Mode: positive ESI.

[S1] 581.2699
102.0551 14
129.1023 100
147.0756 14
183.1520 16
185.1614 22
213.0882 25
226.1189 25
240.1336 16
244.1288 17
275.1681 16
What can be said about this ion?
Best ion formula, uncertain: C25H42N4NaO8S+. Another ion of the same compound would help confirm this. It comes off at 3.6 min.
Peaks:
102.0551: C4H8NO2+
129.1023: C6H13N2O+
147.0756: C5H11N2O3+

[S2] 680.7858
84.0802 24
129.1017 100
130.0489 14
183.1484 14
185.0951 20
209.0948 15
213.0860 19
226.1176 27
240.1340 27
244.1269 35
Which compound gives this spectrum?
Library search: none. No formula scored well. By mass alone: 84.0802 C5H10N+. It comes off at 3.8 min.

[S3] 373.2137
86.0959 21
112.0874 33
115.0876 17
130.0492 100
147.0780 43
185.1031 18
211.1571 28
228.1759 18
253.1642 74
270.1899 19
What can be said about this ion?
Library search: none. No formula scored well. Mass differences fit C6H10O5 to 211.1571. By mass alone: 115.0876 C5H11N2O+, 86.0959 C5H12N+. It comes off at 3.1 min.

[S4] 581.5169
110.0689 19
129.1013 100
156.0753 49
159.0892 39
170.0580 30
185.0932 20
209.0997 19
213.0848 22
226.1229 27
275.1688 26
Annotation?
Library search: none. No formula scored well. It comes off at 3.6 min.

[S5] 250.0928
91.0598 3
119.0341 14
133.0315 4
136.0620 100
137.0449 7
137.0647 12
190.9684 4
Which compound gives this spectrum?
C10H12N5O3+; most likely C10H11N5O3 as [M+H]+. No structure assigned. It comes off at 1.2 min.
Chance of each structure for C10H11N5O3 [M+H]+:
Nc1ncnc2c1ncn2C1OC(CO)C=C1O, p=10%
Nc1ncnc2c1ncn2C1C=C(O)C(CO)O1 (in silico), p=6%
Nc1ncnc2c1ncn2C1OC(CO)C2OC21, p=3%
other, p=81%
Peaks:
119.0341: C5H3N4+
136.0620: C5H6N5+
137.0449: C5H5N4O+

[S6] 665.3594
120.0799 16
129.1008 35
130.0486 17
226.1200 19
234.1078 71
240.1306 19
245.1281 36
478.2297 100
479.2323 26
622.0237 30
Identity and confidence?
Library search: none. No formula scored well. It comes off at 4.0 min.

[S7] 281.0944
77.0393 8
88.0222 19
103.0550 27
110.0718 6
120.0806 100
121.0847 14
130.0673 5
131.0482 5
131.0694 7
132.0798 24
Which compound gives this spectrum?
[M+H]+ of C13H16N2O3S; a weak lead is 3-phenyl-2-(1,3-thiazolidine-4-carbonylamino)propanoic acid, O=C(O)C(Cc1ccccc1)NC(=O)C1CSCN1 or something close to it. Class: Carboxylic acids and derivatives. It comes off at 3.1 min.
Chance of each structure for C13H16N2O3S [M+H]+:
3-phenyl-2-(1,3-thiazolidine-4-carbonylamino)propanoic acid, O=C(O)C(Cc1ccccc1)NC(=O)C1CSCN1, p=68%
other, p=32%
Peaks:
77.0393: C6H5+
88.0222: C3H6NS+
103.0550: C8H7+
120.0806: C8H10N+
130.0673: C6H12NS+
131.0482: C9H7O+
131.0694: C6H11O3+
132.0798: C9H10N+

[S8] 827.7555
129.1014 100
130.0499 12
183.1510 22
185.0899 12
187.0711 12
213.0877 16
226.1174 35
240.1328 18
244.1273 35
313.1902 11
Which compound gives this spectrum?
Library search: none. No formula scored well. It comes off at 3.7 min.

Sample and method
Source: Mus musculus
Mass spectrometer: maXis
Sample metadata: material: stomach; extract: methanol-water (7:3); background: antibiotic treated (ampicillin, vancomycin, neomycin, metronidazole); treatment: gavage of phenylalanocholic, leucocholic and tyrosocholic acid mix; method: C18 reverse phase, ESI positive, maXis Impact HD; health: healthy
Study: Antibiotic Mice All Tissue
